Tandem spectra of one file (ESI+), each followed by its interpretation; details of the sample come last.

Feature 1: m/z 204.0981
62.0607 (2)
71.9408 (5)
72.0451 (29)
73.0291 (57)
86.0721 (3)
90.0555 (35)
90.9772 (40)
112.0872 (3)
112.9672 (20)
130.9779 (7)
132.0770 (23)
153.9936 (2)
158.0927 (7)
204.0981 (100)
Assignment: Tentative composition C7H14N3O4+. tR 837 s.
Fragment ions: 204.0981 = C7H14N3O4+ (precursor); 158.0927 = C6H12N3O2+ (CH2O2 lost); 132.0770 = C4H10N3O2+ (C3H4O2 lost); 112.0872 = C5H10N3+ (C2H4O4 lost); 90.0555 = C3H8NO2+ (C4H6N2O2 lost); 86.0721 = C3H8N3+ (C4H6O4 lost); 73.0291 = C3H5O2+ (C4H9N3O2 lost); 72.0451 = C3H6NO+ (C4H8N2O3 lost)

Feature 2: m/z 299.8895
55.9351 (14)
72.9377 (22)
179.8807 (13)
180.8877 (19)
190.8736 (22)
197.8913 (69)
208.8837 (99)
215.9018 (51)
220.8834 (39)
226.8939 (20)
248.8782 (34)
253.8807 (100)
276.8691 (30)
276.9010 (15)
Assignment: Likely inorganic or metal-containing ion. tR 841 s.

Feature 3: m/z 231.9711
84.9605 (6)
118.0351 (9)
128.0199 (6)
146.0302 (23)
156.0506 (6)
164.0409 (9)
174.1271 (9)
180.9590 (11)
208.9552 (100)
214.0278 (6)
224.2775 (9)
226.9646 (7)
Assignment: Likely inorganic or metal-containing ion. tR 862 s.

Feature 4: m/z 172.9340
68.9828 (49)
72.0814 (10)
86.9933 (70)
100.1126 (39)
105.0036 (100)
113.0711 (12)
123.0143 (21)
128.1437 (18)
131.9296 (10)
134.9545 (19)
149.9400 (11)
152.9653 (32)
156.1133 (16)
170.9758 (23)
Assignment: No confident formula. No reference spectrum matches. tR 863 s.

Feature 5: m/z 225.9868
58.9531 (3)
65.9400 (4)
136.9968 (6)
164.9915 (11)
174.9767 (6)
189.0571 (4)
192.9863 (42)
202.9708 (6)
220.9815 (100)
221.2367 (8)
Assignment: Likely inorganic or metal-containing ion. tR 868 s.

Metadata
Source given for the study: environmental samples
MS platform: Q Exactive HF
Preparation in this study: Seawater DOM solid-phase extracted on PPL cartridges; LC-MS/MS in positive mode on a Q Exactive HF.
Material: seawater dissolved organic matter
Setting: incubation experiment E2
Method: LC-MS/MS positive mode, Q Exactive HF
Extract: PPL solid-phase extraction
Project: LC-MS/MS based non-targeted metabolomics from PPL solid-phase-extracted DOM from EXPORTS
